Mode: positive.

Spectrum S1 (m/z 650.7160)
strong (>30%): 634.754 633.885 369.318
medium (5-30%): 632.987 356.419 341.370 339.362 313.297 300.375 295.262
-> Reads as inorganic or metal-containing ion. A better scan would help confirm this. Observed at 70.4 min.

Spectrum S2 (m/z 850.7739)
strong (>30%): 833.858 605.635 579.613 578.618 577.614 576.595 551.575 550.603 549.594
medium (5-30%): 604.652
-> Best ion formula, uncertain: C53H102NO6+. What was isolated is the M+2 isotope of that ion. Observed at 70.4 min.

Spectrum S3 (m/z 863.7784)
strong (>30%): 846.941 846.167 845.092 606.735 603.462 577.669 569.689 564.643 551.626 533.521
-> Best ion formula, uncertain: C53H103N2O6+. This ion alone may not settle the call. Observed at 70.4 min.

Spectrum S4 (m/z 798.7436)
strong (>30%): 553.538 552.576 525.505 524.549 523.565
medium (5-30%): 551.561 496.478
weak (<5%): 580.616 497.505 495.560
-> Best ion formula, uncertain: C49H98NO6+. What was isolated is the M+2 isotope of that ion. Observed at 70.4 min.

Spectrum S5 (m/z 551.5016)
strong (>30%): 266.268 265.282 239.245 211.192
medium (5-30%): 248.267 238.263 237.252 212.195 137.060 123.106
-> Best ion formula, uncertain: C35H67O4+. A better scan would help confirm this. Much of the strong signal is not assigned to this ion. Observed at 70.4 min.

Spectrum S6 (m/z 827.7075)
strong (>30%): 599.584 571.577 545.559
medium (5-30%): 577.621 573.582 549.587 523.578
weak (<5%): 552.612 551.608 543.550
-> The ion is C51H96NaO6+. A better scan would help confirm this. Observed at 70.4 min.

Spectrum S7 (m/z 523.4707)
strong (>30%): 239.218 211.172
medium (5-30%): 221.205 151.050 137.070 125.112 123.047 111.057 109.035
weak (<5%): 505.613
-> The ion is C33H63O4+. A better scan would help confirm this. Much of the strong signal is not assigned to this ion. Observed at 70.5 min.

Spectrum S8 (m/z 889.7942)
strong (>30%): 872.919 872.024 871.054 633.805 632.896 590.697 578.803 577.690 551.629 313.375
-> Best ion formula, uncertain: C55H105N2O6+. This ion alone may not settle the call. Observed at 70.5 min.

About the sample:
Organism: Homo sapiens
Mass spectrometer: LTQ Orbitrap Velos
Preparation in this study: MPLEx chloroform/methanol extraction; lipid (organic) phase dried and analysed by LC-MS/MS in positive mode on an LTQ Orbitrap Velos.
Time: 24 hours
Treatment: mock infection
Method: lipidomics, positive mode
Material: Calu-3 2B4 cells
Study: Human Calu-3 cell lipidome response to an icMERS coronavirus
